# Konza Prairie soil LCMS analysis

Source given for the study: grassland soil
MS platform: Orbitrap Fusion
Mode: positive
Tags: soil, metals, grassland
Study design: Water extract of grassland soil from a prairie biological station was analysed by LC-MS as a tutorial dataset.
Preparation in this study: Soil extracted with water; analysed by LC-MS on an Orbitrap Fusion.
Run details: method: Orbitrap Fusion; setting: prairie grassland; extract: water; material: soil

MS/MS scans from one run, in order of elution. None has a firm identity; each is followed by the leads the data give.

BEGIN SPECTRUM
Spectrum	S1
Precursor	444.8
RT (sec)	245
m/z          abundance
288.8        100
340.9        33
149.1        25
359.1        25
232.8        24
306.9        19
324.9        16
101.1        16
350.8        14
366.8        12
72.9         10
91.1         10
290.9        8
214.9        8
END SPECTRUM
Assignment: Likely inorganic or metal-containing ion. (p = 0.65)

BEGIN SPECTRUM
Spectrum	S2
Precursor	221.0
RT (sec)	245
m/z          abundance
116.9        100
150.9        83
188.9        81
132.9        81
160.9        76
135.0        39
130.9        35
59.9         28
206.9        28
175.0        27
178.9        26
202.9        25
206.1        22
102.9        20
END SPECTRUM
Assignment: Likely inorganic or metal-containing ion. (p = 0.65)

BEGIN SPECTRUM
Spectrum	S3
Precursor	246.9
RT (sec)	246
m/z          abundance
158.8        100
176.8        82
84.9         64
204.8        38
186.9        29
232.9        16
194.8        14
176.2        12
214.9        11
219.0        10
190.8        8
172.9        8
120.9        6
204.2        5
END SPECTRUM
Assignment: Likely inorganic or metal-containing ion. (p = 0.65)

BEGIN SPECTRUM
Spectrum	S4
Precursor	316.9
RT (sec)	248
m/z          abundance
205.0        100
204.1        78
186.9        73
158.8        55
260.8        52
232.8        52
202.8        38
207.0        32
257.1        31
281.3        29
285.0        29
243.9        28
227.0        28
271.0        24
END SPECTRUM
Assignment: Likely inorganic or metal-containing ion. (p = 0.65)

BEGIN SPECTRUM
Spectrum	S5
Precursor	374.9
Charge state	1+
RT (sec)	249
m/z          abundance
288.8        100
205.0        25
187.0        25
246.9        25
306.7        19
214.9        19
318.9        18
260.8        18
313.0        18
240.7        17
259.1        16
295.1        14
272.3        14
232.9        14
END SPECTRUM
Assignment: Likely inorganic or metal-containing ion. (p = 0.65)

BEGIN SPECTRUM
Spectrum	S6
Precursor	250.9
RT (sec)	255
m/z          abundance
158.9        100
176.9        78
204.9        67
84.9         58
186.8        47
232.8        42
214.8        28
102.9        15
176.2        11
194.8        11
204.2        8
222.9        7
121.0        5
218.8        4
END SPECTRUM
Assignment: Likely inorganic or metal-containing ion. (p = 0.65)

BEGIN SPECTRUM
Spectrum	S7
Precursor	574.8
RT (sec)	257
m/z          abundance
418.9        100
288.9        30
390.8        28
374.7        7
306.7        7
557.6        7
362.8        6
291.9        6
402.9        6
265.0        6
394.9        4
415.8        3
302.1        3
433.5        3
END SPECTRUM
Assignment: Likely inorganic or metal-containing ion. (p = 0.65)

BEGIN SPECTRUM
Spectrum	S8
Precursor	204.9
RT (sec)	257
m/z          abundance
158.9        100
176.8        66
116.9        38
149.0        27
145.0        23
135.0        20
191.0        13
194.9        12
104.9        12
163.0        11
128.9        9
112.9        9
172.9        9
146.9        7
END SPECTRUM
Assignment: Likely inorganic or metal-containing ion. (p = 0.65)

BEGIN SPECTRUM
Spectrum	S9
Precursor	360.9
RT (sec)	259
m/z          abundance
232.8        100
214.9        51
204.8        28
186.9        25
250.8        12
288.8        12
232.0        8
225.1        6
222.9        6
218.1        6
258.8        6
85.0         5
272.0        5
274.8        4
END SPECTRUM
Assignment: Likely inorganic or metal-containing ion. (p = 0.65)

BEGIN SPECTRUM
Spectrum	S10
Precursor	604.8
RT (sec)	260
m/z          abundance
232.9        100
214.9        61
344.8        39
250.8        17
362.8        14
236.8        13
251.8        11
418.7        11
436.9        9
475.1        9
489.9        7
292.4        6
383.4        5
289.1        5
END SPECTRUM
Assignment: Likely inorganic or metal-containing ion. (p = 0.65)

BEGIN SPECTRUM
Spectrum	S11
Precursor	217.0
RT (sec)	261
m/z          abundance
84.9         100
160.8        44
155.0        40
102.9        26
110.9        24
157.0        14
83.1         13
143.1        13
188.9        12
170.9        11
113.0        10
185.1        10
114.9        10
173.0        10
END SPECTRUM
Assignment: Likely inorganic or metal-containing ion. (p = 0.65)

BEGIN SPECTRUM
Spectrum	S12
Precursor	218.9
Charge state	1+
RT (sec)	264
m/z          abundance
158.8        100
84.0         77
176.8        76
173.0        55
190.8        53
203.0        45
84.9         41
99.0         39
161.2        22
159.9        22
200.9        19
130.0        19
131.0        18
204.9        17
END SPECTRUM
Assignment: Likely inorganic or metal-containing ion. (p = 0.65)

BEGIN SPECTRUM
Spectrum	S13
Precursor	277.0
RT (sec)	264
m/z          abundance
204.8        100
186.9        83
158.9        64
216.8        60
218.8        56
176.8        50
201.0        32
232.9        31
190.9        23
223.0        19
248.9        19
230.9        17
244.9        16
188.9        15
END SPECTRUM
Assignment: Likely inorganic or metal-containing ion. (p = 0.65)

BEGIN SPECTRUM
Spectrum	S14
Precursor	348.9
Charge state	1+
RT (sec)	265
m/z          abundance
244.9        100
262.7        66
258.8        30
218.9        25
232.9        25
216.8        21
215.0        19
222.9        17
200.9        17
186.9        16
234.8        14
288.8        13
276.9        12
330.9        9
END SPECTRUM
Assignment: Likely inorganic or metal-containing ion. (p = 0.65)

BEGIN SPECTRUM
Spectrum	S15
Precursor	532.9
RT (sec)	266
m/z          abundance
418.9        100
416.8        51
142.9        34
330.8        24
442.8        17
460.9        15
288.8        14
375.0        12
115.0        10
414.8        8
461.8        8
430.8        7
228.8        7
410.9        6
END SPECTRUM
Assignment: Likely inorganic or metal-containing ion. (p = 0.65)

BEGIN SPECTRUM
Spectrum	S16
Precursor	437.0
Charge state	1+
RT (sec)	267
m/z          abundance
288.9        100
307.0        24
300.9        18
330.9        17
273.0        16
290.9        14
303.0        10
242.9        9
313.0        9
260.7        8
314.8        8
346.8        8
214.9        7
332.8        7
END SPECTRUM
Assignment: Likely inorganic or metal-containing ion. (p = 0.65)

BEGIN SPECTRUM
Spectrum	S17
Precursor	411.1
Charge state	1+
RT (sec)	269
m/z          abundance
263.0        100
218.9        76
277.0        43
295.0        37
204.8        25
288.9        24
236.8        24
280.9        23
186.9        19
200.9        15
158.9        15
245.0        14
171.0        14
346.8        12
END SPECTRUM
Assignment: Likely inorganic or metal-containing ion. (p = 0.65)

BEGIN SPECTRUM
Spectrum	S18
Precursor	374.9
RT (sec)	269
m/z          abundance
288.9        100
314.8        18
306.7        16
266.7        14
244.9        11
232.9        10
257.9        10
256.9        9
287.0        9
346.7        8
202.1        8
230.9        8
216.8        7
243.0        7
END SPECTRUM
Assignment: Likely inorganic or metal-containing ion. (p = 0.65)

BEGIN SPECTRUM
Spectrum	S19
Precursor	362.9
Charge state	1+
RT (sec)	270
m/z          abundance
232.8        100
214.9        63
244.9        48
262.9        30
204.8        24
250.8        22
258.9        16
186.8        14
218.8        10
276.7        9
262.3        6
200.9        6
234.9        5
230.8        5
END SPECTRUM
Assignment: Likely inorganic or metal-containing ion. (p = 0.65)

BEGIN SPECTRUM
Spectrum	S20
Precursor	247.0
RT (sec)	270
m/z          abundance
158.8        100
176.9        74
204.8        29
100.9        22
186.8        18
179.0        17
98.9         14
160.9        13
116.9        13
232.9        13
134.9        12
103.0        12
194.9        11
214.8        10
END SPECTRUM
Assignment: Likely inorganic or metal-containing ion. (p = 0.65)

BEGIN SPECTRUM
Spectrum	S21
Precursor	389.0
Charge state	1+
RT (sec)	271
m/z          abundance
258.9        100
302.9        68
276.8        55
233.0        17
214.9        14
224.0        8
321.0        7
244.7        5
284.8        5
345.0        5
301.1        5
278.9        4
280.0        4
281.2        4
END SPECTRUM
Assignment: Likely inorganic or metal-containing ion. (p = 0.65)

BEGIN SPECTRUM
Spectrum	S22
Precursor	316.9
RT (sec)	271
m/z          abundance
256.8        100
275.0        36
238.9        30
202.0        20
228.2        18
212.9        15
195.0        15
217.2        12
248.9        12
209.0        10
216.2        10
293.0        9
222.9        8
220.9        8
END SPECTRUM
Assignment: Likely inorganic or metal-containing ion. (p = 0.65)

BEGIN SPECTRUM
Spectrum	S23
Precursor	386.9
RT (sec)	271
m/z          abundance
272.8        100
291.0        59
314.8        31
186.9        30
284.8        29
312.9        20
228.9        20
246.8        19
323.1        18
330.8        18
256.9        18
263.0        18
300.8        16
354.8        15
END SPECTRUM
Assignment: Likely inorganic or metal-containing ion. (p = 0.65)

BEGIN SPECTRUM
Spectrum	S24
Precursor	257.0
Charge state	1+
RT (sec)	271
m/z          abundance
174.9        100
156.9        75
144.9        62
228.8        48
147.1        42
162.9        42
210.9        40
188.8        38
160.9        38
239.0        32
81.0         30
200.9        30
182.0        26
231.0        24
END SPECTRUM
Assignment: Likely inorganic or metal-containing ion. (p = 0.65)

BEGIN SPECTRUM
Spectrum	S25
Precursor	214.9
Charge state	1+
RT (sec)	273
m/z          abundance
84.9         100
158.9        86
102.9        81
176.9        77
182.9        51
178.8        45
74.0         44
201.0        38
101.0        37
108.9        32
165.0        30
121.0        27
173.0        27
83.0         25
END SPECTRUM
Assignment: Likely inorganic or metal-containing ion. (p = 0.65)

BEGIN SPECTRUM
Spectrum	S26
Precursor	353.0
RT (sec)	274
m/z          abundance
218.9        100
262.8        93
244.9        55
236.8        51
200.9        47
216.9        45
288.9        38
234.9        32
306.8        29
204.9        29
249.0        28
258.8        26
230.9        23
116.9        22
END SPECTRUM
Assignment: Likely inorganic or metal-containing ion. (p = 0.65)

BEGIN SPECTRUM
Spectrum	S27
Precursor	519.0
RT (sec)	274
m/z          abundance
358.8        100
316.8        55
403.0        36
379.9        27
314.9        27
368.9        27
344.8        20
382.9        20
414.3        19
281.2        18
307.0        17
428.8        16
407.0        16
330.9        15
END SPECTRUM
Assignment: Likely inorganic or metal-containing ion. (p = 0.65)

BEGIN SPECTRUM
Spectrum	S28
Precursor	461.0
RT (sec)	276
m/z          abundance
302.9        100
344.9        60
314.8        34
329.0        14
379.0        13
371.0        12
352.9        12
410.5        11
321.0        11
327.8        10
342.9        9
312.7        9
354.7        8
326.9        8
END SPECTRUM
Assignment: Likely inorganic or metal-containing ion. (p = 0.65)

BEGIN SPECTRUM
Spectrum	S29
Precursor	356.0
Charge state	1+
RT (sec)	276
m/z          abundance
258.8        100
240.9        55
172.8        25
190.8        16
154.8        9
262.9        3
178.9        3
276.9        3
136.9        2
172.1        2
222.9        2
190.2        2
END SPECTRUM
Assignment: Likely inorganic or metal-containing ion. (p = 0.65)
